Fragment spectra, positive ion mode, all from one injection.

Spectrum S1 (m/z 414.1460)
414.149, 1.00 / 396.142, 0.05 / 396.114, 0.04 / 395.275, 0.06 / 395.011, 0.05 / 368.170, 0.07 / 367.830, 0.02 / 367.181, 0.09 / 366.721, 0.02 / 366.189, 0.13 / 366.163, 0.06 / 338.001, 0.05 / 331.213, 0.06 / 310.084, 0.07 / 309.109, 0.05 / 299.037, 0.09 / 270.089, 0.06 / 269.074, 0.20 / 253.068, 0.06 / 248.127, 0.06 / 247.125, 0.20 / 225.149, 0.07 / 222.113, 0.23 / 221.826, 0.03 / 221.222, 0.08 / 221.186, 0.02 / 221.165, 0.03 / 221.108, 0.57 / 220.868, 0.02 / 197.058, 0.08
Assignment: Ion C21H24N3O4S+, likely [M+H]+ of C21H23N3O4S; structure open. This scan alone may not settle the call. (p = 0.81). RT = 3.2 min.
Assigned peaks: 221.108 C15H13N2+ loss of C6H11NO4S; 247.125 C14H19N2S+ loss of C7H5NO4; 253.068 C16H13OS+ loss of C5H11N3O3; 269.074 C15H13N2OS+ loss of C6H11NO3; 299.037 C16H11O4S+ loss of C5H13N3; 368.170 C21H24N2O4+•; 414.149 C21H24N3O4S+ (precursor)

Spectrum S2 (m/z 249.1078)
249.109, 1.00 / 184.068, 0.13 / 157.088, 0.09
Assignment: Ion formula probably C12H18NaO4+. Another ion of the same compound would help confirm this. RT = 3.8 min

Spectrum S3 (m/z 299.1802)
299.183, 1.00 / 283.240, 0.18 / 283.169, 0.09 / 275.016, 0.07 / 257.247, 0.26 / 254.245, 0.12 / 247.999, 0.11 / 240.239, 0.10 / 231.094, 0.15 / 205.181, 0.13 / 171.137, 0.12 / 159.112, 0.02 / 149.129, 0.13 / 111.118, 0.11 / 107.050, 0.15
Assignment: Low-mass fragments fit 111.118 C8H15+, 107.050 C7H7O+. No confident formula. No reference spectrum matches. RT = 4.7 min

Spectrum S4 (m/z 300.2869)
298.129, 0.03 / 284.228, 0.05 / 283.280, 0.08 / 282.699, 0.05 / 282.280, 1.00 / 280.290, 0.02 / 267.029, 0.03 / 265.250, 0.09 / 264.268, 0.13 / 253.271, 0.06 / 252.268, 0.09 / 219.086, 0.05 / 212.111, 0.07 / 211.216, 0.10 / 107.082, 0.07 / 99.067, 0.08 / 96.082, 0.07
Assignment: Ion C18H38NO2+, likely [M+H]+ of C18H37NO2; structure open. This scan alone may not settle the call. (p = 0.86). RT = 5.5 min.
Assigned peaks: 252.268 C17H34N+ loss of CH4O2; 264.268 C18H34N+ loss of 2 H2O; 265.250 C18H33O+ loss of H2O + NH3; 282.280 C18H36NO+ loss of H2O

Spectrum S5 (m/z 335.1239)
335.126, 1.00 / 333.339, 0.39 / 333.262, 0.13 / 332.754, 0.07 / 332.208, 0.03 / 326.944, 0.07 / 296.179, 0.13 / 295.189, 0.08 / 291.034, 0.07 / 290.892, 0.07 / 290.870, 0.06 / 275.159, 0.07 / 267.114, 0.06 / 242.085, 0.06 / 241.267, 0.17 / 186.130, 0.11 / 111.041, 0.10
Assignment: Composition C19H20NaO4+; not identified further. Another ion of the same compound would help confirm this. RT = 6.2 min

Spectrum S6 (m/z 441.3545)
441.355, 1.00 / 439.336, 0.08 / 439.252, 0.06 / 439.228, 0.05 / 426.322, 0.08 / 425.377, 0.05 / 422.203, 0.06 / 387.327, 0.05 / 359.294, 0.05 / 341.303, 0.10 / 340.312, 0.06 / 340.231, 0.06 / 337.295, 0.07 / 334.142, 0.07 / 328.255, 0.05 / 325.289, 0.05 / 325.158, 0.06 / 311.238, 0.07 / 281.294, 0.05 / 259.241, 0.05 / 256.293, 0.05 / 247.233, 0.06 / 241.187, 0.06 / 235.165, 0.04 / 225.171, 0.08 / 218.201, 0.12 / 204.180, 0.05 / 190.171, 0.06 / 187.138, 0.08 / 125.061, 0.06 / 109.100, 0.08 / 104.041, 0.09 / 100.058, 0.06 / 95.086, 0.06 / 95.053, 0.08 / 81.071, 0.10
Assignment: Low-mass fragments fit 95.086 C7H11+, 81.071 C6H9+. No confident formula. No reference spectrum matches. RT = 7.9 min

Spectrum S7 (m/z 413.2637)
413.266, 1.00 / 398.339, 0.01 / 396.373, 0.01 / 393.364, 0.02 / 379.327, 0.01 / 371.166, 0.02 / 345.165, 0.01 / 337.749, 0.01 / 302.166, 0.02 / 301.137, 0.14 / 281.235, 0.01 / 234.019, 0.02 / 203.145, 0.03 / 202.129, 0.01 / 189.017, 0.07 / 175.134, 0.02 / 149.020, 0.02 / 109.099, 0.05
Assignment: Composition C24H38NaO4+; not identified further. This scan alone may not settle the call. RT = 8.2 min

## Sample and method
Organism or sample type: Homo sapiens
Mass spectrometer: maXis
Preparation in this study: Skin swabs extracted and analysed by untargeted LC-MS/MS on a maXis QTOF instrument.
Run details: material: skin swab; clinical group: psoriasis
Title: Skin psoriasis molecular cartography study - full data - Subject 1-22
Keywords: Skin, Psoriasis
Accession: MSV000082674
